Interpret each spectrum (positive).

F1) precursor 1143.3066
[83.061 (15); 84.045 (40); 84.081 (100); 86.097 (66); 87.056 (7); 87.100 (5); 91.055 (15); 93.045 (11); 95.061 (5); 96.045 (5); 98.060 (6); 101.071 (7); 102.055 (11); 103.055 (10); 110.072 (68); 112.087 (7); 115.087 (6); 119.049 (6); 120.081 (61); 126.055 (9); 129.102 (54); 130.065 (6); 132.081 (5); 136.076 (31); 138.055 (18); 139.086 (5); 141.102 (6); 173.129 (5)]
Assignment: Fragments with one fitting formula: 138.055 C7H8NO2+, 132.081 C9H10N+, 130.065 C9H8N+, 120.081 C8H10N+, 115.087 C5H11N2O+, 112.087 C5H10N3+, 110.072 C5H8N3+, 103.055 C8H7+, 102.055 C4H8NO2+, 101.071 C4H9N2O+, 98.060 C5H8NO+, 95.061 C5H7N2+, 93.045 C5H5N2+, 91.055 C7H7+, 87.056 C3H7N2O+, 86.097 C5H12N+, 84.081 C5H10N+, 84.045 C4H6NO+, 83.061 C4H7N2+. Often a marker: 120.081 (phenylalanine immonium), 110.072 (histidine immonium), 86.097 (leucine or isoleucine immonium); isomers are possible. Eluted at 370 s.

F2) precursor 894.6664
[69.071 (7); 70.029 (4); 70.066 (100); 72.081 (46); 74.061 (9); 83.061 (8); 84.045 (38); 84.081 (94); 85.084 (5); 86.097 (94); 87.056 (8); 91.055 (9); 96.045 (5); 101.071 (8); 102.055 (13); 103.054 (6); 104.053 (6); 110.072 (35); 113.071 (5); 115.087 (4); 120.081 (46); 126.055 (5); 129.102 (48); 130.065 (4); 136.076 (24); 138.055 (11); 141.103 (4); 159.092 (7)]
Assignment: Fragments with one fitting formula: 159.092 C10H11N2+, 120.081 C8H10N+, 110.072 C5H8N3+, 103.054 C8H7+, 102.055 C4H8NO2+, 101.071 C4H9N2O+, 96.045 C5H6NO+, 91.055 C7H7+, 87.056 C3H7N2O+, 86.097 C5H12N+, 84.081 C5H10N+, 84.045 C4H6NO+, 83.061 C4H7N2+, 74.061 C3H8NO+, 72.081 C4H10N+, 70.066 C4H8N+, 69.071 C5H9+. Often a marker: 120.081 (phenylalanine immonium), 110.072 (histidine immonium), 84.081 (lysine or pipecolate immonium); isomers are possible. Eluted at 355 s.

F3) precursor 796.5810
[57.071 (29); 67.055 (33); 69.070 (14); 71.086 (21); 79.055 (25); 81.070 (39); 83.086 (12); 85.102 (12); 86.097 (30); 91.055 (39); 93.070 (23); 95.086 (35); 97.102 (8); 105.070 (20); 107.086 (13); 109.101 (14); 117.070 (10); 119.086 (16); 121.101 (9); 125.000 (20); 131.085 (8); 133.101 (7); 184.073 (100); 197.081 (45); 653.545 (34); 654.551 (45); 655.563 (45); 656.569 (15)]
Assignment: Best ion formula, uncertain: C45H83NO8P+. This scan alone may not settle the call. Eluted at 250 s.
Annotated peaks: 57.071 C4H9+; 67.055 C5H7+; 69.070 C5H9+; 71.086 C5H11+; 79.055 C6H7+; 81.070 C6H9+; 83.086 C6H11+; 85.102 C6H13+; 86.097 C5H12N+; 91.055 C7H7+; 93.070 C7H9+; 95.086 C7H11+; 97.102 C7H13+; 105.070 C8H9+; 107.086 C8H11+; 109.101 C8H13+; 117.070 C9H9+; 119.086 C9H11+; 121.101 C9H13+; 125.000 C2H6O4P+; 131.085 C10H11+; 133.101 C10H13+; 184.073 C5H15NO4P+; 197.081 C10H13O4+

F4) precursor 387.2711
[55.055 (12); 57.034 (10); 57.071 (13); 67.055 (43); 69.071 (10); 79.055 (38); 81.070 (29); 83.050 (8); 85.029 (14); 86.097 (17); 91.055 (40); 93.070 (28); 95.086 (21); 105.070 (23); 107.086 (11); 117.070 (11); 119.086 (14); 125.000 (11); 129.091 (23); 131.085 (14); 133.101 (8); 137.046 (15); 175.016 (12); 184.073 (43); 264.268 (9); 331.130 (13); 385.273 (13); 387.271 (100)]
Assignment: Fragments with one fitting formula: 133.101 C10H13+, 131.085 C10H11+, 119.086 C9H11+, 117.070 C9H9+, 107.086 C8H11+, 105.070 C8H9+, 95.086 C7H11+, 93.070 C7H9+, 91.055 C7H7+, 86.097 C5H12N+, 85.029 C4H5O2+, 83.050 C5H7O+, 81.070 C6H9+, 79.055 C6H7+, 69.071 C5H9+, 67.055 C5H7+, 57.071 C4H9+, 57.034 C3H5O+, 55.055 C4H7+. Often a marker: 91.055 (benzyl or tropylium); isomers are possible. Eluted at 171 s.

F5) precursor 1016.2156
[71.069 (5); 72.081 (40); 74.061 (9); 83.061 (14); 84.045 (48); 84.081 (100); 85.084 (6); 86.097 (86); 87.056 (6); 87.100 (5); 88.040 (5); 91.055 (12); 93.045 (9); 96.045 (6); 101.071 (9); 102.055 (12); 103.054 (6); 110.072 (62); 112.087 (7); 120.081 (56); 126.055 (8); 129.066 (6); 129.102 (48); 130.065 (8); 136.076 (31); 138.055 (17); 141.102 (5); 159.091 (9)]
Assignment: Fragments with one fitting formula: 130.065 C9H8N+, 129.066 C5H9N2O2+, 120.081 C8H10N+, 110.072 C5H8N3+, 103.054 C8H7+, 102.055 C4H8NO2+, 101.071 C4H9N2O+, 96.045 C5H6NO+, 93.045 C5H5N2+, 91.055 C7H7+, 88.040 C3H6NO2+, 87.056 C3H7N2O+, 86.097 C5H12N+, 84.081 C5H10N+, 84.045 C4H6NO+, 83.061 C4H7N2+, 74.061 C3H8NO+, 72.081 C4H10N+. Often a marker: 120.081 (phenylalanine immonium), 110.072 (histidine immonium), 86.097 (leucine or isoleucine immonium); isomers are possible. Eluted at 366 s.

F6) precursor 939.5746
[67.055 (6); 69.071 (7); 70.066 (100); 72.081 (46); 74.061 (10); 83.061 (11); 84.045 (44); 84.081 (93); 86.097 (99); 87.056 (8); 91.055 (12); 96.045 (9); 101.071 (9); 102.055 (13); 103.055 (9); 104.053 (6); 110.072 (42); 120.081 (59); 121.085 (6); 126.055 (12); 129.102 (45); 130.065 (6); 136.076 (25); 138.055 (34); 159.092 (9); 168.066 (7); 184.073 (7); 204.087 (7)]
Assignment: Fragments with one fitting formula: 159.092 C10H11N2+, 130.065 C9H8N+, 120.081 C8H10N+, 110.072 C5H8N3+, 103.055 C8H7+, 102.055 C4H8NO2+, 101.071 C4H9N2O+, 96.045 C5H6NO+, 91.055 C7H7+, 87.056 C3H7N2O+, 86.097 C5H12N+, 84.081 C5H10N+, 84.045 C4H6NO+, 83.061 C4H7N2+, 74.061 C3H8NO+, 72.081 C4H10N+, 70.066 C4H8N+, 69.071 C5H9+, 67.055 C5H7+. Often a marker: 120.081 (phenylalanine immonium), 110.072 (histidine immonium), 84.081 (lysine or pipecolate immonium); isomers are possible. Eluted at 351 s.

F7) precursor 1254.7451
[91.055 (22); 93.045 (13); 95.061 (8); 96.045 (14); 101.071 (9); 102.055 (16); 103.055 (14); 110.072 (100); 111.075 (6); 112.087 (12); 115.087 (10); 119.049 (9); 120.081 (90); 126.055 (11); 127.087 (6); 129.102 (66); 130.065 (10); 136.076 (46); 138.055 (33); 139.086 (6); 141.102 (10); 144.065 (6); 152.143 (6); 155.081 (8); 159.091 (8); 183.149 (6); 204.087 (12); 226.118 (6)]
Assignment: Fragments with one fitting formula: 159.091 C10H11N2+, 152.143 C10H18N+, 144.065 C6H10NO3+, 130.065 C9H8N+, 120.081 C8H10N+, 115.087 C5H11N2O+, 112.087 C5H10N3+, 110.072 C5H8N3+, 103.055 C8H7+, 102.055 C4H8NO2+, 101.071 C4H9N2O+, 96.045 C5H6NO+, 95.061 C5H7N2+, 93.045 C5H5N2+, 91.055 C7H7+. Often a marker: 120.081 (phenylalanine immonium), 110.072 (histidine immonium), 91.055 (benzyl or tropylium); isomers are possible. Eluted at 367 s.

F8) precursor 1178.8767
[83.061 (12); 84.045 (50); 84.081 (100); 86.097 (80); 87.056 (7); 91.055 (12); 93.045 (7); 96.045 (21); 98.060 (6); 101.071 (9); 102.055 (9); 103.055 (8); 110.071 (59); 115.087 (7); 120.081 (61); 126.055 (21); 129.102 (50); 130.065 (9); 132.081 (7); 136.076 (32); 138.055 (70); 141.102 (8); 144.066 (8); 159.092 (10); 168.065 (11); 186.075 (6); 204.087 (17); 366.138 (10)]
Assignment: Fragments with one fitting formula: 159.092 C10H11N2+, 144.066 C6H10NO3+, 132.081 C9H10N+, 130.065 C9H8N+, 120.081 C8H10N+, 115.087 C5H11N2O+, 110.071 C5H8N3+, 103.055 C8H7+, 102.055 C4H8NO2+, 101.071 C4H9N2O+, 98.060 C5H8NO+, 96.045 C5H6NO+, 93.045 C5H5N2+, 91.055 C7H7+, 87.056 C3H7N2O+, 86.097 C5H12N+, 84.081 C5H10N+, 84.045 C4H6NO+, 83.061 C4H7N2+. Often a marker: 120.081 (phenylalanine immonium), 110.071 (histidine immonium), 86.097 (leucine or isoleucine immonium); isomers are possible. Eluted at 356 s.

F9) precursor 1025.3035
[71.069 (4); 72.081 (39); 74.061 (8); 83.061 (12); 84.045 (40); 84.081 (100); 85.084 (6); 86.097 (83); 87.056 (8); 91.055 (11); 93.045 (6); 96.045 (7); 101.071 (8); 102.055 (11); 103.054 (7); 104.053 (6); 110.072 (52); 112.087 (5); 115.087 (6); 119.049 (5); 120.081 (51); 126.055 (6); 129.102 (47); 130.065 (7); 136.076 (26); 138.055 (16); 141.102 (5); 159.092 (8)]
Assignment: Fragments with one fitting formula: 159.092 C10H11N2+, 130.065 C9H8N+, 120.081 C8H10N+, 115.087 C5H11N2O+, 112.087 C5H10N3+, 110.072 C5H8N3+, 103.054 C8H7+, 102.055 C4H8NO2+, 101.071 C4H9N2O+, 96.045 C5H6NO+, 93.045 C5H5N2+, 91.055 C7H7+, 87.056 C3H7N2O+, 86.097 C5H12N+, 84.081 C5H10N+, 84.045 C4H6NO+, 83.061 C4H7N2+, 74.061 C3H8NO+, 72.081 C4H10N+. Often a marker: 120.081 (phenylalanine immonium), 110.072 (histidine immonium), 86.097 (leucine or isoleucine immonium); isomers are possible. Eluted at 365 s.

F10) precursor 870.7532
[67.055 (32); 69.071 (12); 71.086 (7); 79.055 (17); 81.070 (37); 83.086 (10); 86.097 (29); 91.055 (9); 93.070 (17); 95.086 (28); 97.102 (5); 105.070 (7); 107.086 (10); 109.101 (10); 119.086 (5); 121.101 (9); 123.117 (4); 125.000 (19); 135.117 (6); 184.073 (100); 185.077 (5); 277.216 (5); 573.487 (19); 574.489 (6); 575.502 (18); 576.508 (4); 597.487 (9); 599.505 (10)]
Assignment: Fragments with one fitting formula: 135.117 C10H15+, 121.101 C9H13+, 109.101 C8H13+, 107.086 C8H11+, 105.070 C8H9+, 97.102 C7H13+, 95.086 C7H11+, 93.070 C7H9+, 91.055 C7H7+, 86.097 C5H12N+, 83.086 C6H11+, 81.070 C6H9+, 79.055 C6H7+, 71.086 C5H11+, 69.071 C5H9+, 67.055 C5H7+. Eluted at 272 s.

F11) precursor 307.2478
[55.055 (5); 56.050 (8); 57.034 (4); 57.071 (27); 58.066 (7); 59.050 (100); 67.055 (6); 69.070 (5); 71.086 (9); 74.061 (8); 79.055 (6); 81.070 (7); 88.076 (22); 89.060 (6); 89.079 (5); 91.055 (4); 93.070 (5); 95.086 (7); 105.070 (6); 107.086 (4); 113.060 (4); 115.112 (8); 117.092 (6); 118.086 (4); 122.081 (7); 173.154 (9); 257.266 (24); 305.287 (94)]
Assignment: Likely formula C16H34O5 ([M+H]+, ion C16H35O5+). Eluted at 165 s.

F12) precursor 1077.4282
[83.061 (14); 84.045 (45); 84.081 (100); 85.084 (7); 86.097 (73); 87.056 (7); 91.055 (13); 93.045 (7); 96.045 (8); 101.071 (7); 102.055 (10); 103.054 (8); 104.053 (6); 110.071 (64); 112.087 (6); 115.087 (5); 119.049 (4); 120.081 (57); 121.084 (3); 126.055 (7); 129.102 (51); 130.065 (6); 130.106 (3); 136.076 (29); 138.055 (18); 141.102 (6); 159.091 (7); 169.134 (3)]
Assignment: Fragments with one fitting formula: 159.091 C10H11N2+, 130.065 C9H8N+, 120.081 C8H10N+, 112.087 C5H10N3+, 110.071 C5H8N3+, 103.054 C8H7+, 102.055 C4H8NO2+, 101.071 C4H9N2O+, 96.045 C5H6NO+, 93.045 C5H5N2+, 91.055 C7H7+, 87.056 C3H7N2O+, 86.097 C5H12N+, 84.081 C5H10N+, 84.045 C4H6NO+, 83.061 C4H7N2+. Often a marker: 120.081 (phenylalanine immonium), 110.071 (histidine immonium), 86.097 (leucine or isoleucine immonium); isomers are possible. Eluted at 370 s.

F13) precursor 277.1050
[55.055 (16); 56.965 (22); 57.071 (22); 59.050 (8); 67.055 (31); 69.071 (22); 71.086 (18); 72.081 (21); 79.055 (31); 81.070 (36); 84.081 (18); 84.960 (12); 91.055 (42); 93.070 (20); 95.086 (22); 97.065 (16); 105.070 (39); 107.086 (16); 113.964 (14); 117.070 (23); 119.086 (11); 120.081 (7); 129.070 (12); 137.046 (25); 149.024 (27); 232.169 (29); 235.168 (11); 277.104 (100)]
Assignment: Fragments with one fitting formula: 120.081 C8H10N+, 119.086 C9H11+, 117.070 C9H9+, 107.086 C8H11+, 105.070 C8H9+, 97.065 C6H9O+, 95.086 C7H11+, 93.070 C7H9+, 91.055 C7H7+, 84.081 C5H10N+, 81.070 C6H9+, 79.055 C6H7+, 72.081 C4H10N+, 71.086 C5H11+, 69.071 C5H9+, 67.055 C5H7+, 59.050 C3H7O+, 57.071 C4H9+, 55.055 C4H7+. Often a marker: 120.081 (phenylalanine immonium), 91.055 (benzyl or tropylium), 84.081 (lysine or pipecolate immonium); isomers are possible. Eluted at 146 s.

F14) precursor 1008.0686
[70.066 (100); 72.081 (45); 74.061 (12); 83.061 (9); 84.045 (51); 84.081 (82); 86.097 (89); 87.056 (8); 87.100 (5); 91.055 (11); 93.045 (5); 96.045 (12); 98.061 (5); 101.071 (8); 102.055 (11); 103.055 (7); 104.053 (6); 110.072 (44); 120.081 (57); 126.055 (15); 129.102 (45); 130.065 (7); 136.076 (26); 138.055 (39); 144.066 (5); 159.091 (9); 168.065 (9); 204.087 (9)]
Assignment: Fragments with one fitting formula: 159.091 C10H11N2+, 144.066 C6H10NO3+, 130.065 C9H8N+, 120.081 C8H10N+, 110.072 C5H8N3+, 103.055 C8H7+, 102.055 C4H8NO2+, 101.071 C4H9N2O+, 98.061 C5H8NO+, 96.045 C5H6NO+, 91.055 C7H7+, 87.056 C3H7N2O+, 86.097 C5H12N+, 84.081 C5H10N+, 84.045 C4H6NO+, 83.061 C4H7N2+, 74.061 C3H8NO+, 72.081 C4H10N+, 70.066 C4H8N+. Often a marker: 120.081 (phenylalanine immonium), 110.072 (histidine immonium), 84.081 (lysine or pipecolate immonium); isomers are possible. Eluted at 353 s.

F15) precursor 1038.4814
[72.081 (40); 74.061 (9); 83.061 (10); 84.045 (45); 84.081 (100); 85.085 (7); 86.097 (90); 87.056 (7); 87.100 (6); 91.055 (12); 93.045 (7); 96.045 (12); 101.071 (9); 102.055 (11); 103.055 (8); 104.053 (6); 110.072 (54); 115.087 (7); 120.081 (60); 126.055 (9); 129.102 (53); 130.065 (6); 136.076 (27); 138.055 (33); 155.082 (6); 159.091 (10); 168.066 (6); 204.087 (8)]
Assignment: Fragments with one fitting formula: 159.091 C10H11N2+, 130.065 C9H8N+, 120.081 C8H10N+, 115.087 C5H11N2O+, 110.072 C5H8N3+, 103.055 C8H7+, 102.055 C4H8NO2+, 101.071 C4H9N2O+, 96.045 C5H6NO+, 93.045 C5H5N2+, 91.055 C7H7+, 87.056 C3H7N2O+, 86.097 C5H12N+, 84.081 C5H10N+, 84.045 C4H6NO+, 83.061 C4H7N2+, 74.061 C3H8NO+, 72.081 C4H10N+. Often a marker: 120.081 (phenylalanine immonium), 110.072 (histidine immonium), 86.097 (leucine or isoleucine immonium); isomers are possible. Eluted at 359 s.

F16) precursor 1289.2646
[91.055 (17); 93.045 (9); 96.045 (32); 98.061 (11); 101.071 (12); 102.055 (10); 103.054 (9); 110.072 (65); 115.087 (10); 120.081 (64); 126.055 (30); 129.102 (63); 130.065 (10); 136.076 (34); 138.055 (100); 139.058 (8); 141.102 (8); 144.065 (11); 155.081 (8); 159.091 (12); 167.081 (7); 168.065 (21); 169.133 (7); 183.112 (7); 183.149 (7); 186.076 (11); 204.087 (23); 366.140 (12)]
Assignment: Fragments with one fitting formula: 159.091 C10H11N2+, 144.065 C6H10NO3+, 130.065 C9H8N+, 120.081 C8H10N+, 115.087 C5H11N2O+, 110.072 C5H8N3+, 103.054 C8H7+, 102.055 C4H8NO2+, 101.071 C4H9N2O+, 98.061 C5H8NO+, 96.045 C5H6NO+, 93.045 C5H5N2+, 91.055 C7H7+. Often a marker: 120.081 (phenylalanine immonium), 110.072 (histidine immonium), 91.055 (benzyl or tropylium); isomers are possible. Eluted at 354 s.

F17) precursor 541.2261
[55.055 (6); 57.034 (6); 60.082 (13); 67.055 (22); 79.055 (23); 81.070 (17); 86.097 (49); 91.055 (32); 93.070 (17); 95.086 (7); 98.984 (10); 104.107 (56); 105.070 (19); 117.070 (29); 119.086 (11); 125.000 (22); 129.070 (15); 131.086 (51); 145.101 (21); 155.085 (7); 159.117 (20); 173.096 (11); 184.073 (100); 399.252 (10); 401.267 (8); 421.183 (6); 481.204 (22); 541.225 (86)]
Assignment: Fragments with one fitting formula: 159.117 C12H15+, 155.085 C12H11+, 145.101 C11H13+, 131.086 C10H11+, 129.070 C10H9+, 119.086 C9H11+, 117.070 C9H9+, 105.070 C8H9+, 104.107 C5H14NO+, 95.086 C7H11+, 93.070 C7H9+, 91.055 C7H7+, 86.097 C5H12N+, 81.070 C6H9+, 79.055 C6H7+, 67.055 C5H7+, 60.082 C3H10N+, 57.034 C3H5O+, 55.055 C4H7+. Often a marker: 104.107 (choline), 91.055 (benzyl or tropylium); isomers are possible. Eluted at 163 s.

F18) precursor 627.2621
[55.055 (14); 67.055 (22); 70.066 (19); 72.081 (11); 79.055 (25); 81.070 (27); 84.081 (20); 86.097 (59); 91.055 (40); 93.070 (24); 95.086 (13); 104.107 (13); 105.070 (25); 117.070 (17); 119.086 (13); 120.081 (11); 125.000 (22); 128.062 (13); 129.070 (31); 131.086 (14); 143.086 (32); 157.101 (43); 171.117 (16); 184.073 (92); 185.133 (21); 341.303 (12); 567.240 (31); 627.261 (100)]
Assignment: Fragments with one fitting formula: 171.117 C13H15+, 157.101 C12H13+, 143.086 C11H11+, 131.086 C10H11+, 129.070 C10H9+, 120.081 C8H10N+, 119.086 C9H11+, 117.070 C9H9+, 105.070 C8H9+, 104.107 C5H14NO+, 95.086 C7H11+, 93.070 C7H9+, 91.055 C7H7+, 86.097 C5H12N+, 84.081 C5H10N+, 81.070 C6H9+, 79.055 C6H7+, 72.081 C4H10N+, 70.066 C4H8N+, 67.055 C5H7+, 55.055 C4H7+. Often a marker: 91.055 (benzyl or tropylium), 84.081 (lysine or pipecolate immonium), 70.066 (proline immonium); isomers are possible. Eluted at 166 s.

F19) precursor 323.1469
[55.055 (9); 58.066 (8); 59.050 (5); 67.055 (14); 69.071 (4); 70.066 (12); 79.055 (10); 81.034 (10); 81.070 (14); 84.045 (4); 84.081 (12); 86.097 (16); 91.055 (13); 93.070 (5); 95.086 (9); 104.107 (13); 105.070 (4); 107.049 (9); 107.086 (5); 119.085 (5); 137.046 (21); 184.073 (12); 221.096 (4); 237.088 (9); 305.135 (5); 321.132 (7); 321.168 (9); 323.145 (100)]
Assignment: Fragments with one fitting formula: 119.085 C9H11+, 107.086 C8H11+, 105.070 C8H9+, 104.107 C5H14NO+, 95.086 C7H11+, 93.070 C7H9+, 91.055 C7H7+, 86.097 C5H12N+, 84.081 C5H10N+, 84.045 C4H6NO+, 81.070 C6H9+, 81.034 C5H5O+, 79.055 C6H7+, 70.066 C4H8N+, 69.071 C5H9+, 67.055 C5H7+, 59.050 C3H7O+, 58.066 C3H8N+, 55.055 C4H7+. Often a marker: 104.107 (choline), 91.055 (benzyl or tropylium), 84.081 (lysine or pipecolate immonium); isomers are possible. Eluted at 137 s.

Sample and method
Source: Mus musculus
Mass spectrometer: Q Exactive
Study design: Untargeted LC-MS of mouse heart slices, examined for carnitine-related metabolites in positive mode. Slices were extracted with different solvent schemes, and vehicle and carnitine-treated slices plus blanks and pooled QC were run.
Material: heart slices
Method: C8 column, positive mode, Q Exactive
Latitude and longitude as deposited: 35.19 N, 97.44 W
Extract: methanol-water (1:1)
Project: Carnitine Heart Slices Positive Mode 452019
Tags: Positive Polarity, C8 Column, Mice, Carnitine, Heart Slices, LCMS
